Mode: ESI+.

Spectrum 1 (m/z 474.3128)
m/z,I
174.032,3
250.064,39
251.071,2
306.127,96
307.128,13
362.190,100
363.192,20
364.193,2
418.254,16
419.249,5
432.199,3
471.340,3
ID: Best ion formula, uncertain: C28H45NO3P+. Retention 596 s.

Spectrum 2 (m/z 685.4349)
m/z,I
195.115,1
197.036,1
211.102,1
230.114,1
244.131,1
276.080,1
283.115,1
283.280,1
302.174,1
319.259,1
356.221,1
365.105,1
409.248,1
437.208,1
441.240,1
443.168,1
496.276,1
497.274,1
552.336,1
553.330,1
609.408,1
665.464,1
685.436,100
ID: Best ion formula, uncertain: C42H63NaO4P+. Another ion of the same compound would help confirm this. Retention 578 s.

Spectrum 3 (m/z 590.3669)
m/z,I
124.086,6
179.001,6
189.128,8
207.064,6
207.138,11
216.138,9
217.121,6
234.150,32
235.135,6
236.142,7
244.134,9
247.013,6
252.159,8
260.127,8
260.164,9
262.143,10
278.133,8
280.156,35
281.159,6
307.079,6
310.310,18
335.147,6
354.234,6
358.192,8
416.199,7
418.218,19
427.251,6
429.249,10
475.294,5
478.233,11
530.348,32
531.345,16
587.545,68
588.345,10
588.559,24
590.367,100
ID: Losses from the precursor: C2H4O2 to 530.348. Low-mass fragments fit 124.086 C6H10N3+. No formula scored well. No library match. Retention 570 s.

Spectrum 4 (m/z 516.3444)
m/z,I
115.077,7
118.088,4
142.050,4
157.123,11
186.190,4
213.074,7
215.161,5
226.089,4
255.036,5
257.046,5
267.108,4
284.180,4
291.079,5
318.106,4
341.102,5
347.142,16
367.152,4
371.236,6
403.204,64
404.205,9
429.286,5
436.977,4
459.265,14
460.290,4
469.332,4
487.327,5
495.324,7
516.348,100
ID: Low-mass fragments fit 157.123 C9H17O2+, 142.050 C6H8NO3+. No formula scored well. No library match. Retention 599 s.

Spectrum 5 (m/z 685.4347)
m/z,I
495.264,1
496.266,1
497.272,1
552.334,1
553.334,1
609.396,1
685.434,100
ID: Best ion formula, uncertain: C42H63NaO4P+. Another ion of the same compound would help confirm this. Retention 581 s.

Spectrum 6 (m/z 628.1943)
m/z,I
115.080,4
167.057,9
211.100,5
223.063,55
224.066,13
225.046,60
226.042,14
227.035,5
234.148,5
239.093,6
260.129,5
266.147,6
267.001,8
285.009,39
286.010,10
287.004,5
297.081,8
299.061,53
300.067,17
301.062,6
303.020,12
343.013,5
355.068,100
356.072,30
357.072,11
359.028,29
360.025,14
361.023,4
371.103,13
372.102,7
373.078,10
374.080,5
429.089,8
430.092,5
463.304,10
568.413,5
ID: Likely siloxane background ion. Retention 609 s.

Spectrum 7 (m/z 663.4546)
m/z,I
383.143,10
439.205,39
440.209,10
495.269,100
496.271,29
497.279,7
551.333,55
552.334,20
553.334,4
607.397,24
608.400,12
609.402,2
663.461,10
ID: Best ion formula, uncertain: C42H64O4P+. Another ion of the same compound would help confirm this. Retention 578 s.

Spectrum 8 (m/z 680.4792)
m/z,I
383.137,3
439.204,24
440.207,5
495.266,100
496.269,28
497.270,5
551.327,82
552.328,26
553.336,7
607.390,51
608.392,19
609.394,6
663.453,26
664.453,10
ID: Likely Tris(2,4-di-tert-butylphenyl)phosphate, CC(C)(C)c1ccc(OP(=O)(Oc2ccc(C(C)(C)C)cc2C(C)(C)C)Oc2ccc(C(C)(C)C)cc2C(C)(C)C)c(C(C)(C)C)c1 (C42H63O4P, [M+NH4]+). Class: Organic phosphoric acids and derivatives. Retention 583 s.
Fragment ions: 439.204 = C26H32O4P+; 495.266 = C30H40O4P+; 551.327 = C34H48O4P+; 607.390 = C38H56O4P+; 663.453 = C42H64O4P+
Candidates for C42H63O4P [M+NH4]+, with the chance of each: Tris(2,4-di-tert-butylphenyl)phosphate, CC(C)(C)c1ccc(OP(=O)(Oc2ccc(C(C)(C)C)cc2C(C)(C)C)Oc2ccc(C(C)(C)C)cc2C(C)(C)C)c(C(C)(C)C)c1: 0.80; other: 0.20

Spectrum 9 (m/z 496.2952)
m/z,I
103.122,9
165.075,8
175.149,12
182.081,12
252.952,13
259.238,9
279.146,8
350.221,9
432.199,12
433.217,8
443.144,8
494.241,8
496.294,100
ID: Best ion formula, uncertain: C28H44NNaO3P+. Another ion of the same compound would help confirm this. Retention 598 s.

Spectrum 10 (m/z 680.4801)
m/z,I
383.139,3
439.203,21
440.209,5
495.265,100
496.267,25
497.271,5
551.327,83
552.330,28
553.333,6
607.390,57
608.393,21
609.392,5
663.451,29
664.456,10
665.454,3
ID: Likely Tris(2,4-di-tert-butylphenyl)phosphate, CC(C)(C)c1ccc(OP(=O)(Oc2ccc(C(C)(C)C)cc2C(C)(C)C)Oc2ccc(C(C)(C)C)cc2C(C)(C)C)c(C(C)(C)C)c1 (C42H63O4P, [M+NH4]+). Class: Organic phosphoric acids and derivatives. Retention 589 s.
Fragment ions: 439.203 = C26H32O4P+; 495.265 = C30H40O4P+; 551.327 = C34H48O4P+; 607.390 = C38H56O4P+
Candidates for C42H63O4P [M+NH4]+, with the chance of each: Tris(2,4-di-tert-butylphenyl)phosphate, CC(C)(C)c1ccc(OP(=O)(Oc2ccc(C(C)(C)C)cc2C(C)(C)C)Oc2ccc(C(C)(C)C)cc2C(C)(C)C)c(C(C)(C)C)c1: 0.80; other: 0.20

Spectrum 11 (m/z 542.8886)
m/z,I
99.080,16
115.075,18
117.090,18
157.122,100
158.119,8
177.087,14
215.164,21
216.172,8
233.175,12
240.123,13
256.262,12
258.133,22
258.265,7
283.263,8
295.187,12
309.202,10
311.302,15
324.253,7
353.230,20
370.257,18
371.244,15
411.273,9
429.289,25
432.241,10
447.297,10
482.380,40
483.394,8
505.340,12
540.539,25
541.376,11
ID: Low-mass fragments fit 157.122 C9H17O2+, 115.075 C6H11O2+. No formula scored well. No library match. Retention 613 s.

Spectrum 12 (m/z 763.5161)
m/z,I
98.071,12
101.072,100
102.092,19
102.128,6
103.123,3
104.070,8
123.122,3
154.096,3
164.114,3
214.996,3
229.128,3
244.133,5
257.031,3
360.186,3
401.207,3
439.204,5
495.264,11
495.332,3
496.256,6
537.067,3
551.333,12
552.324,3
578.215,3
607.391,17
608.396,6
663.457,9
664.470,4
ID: Low-mass fragments fit 104.070 C4H10NO2+, 102.128 C6H16N+, 102.092 C5H12NO+, 101.072 C4H9N2O+. No formula scored well. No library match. Retention 585 s.

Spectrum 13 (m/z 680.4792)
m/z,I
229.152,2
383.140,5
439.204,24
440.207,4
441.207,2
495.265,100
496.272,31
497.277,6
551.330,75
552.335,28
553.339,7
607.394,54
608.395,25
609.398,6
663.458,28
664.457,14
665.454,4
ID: Likely Tris(2,4-di-tert-butylphenyl)phosphate, CC(C)(C)c1ccc(OP(=O)(Oc2ccc(C(C)(C)C)cc2C(C)(C)C)Oc2ccc(C(C)(C)C)cc2C(C)(C)C)c(C(C)(C)C)c1 (C42H63O4P, [M+NH4]+). Class: Organic phosphoric acids and derivatives. Retention 581 s.
Fragment ions: 383.140 = C22H24O4P+; 439.204 = C26H32O4P+; 495.265 = C30H40O4P+; 551.330 = C34H48O4P+; 607.394 = C38H56O4P+
Candidates for C42H63O4P [M+NH4]+, with the chance of each: Tris(2,4-di-tert-butylphenyl)phosphate, CC(C)(C)c1ccc(OP(=O)(Oc2ccc(C(C)(C)C)cc2C(C)(C)C)Oc2ccc(C(C)(C)C)cc2C(C)(C)C)c(C(C)(C)C)c1: 0.80; other: 0.20

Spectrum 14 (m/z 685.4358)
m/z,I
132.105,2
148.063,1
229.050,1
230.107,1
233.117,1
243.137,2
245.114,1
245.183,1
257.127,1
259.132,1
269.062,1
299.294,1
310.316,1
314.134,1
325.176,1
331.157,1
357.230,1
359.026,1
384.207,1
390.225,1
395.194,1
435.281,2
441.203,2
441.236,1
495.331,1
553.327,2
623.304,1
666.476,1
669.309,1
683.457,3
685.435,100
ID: Ion formula C42H63NaO4P+; adduct and structure open. Another ion of the same compound would help confirm this. Retention 576 s.

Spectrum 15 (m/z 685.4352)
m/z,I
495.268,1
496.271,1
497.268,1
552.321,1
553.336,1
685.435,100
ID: Best ion formula, uncertain: C42H63NaO4P+. Another ion of the same compound would help confirm this. Retention 583 s.

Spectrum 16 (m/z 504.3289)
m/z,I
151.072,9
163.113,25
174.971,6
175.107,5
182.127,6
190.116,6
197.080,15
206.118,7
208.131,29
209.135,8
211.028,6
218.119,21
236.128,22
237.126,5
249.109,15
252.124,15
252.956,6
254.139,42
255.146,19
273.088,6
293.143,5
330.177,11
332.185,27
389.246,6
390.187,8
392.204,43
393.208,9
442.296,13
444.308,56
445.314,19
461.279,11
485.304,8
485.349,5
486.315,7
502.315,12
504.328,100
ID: Best ion formula, uncertain: C27H47NNaO6+. Retention 573 s.
Fragment ions: 151.072 = C7H12NaO2+; 163.113 = C11H15O+; 197.080 = C10H13O4+; 206.118 = C12H16NO2+; 208.131 = C10H19NNaO2+; 236.128 = C13H18NO3+; 249.109 = C12H18NaO4+; 252.124 = C13H18NO4+; 254.139 = C13H20NO4+; 255.146 = C13H21NO4+•; 392.204 = C19H31NNaO6+; 444.308 = C25H43NNaO4+; 504.328 = precursor

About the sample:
Sample origin: Staphylococcus aureus
Acquired on: maXis
Material: culture XAD16 extract
Method: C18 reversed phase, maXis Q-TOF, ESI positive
Extract: methanol-water (4:1)
Strain: JE2
Medium: BHI with XAD16
Setting: anaerobic
Treatment: monoculture
Title: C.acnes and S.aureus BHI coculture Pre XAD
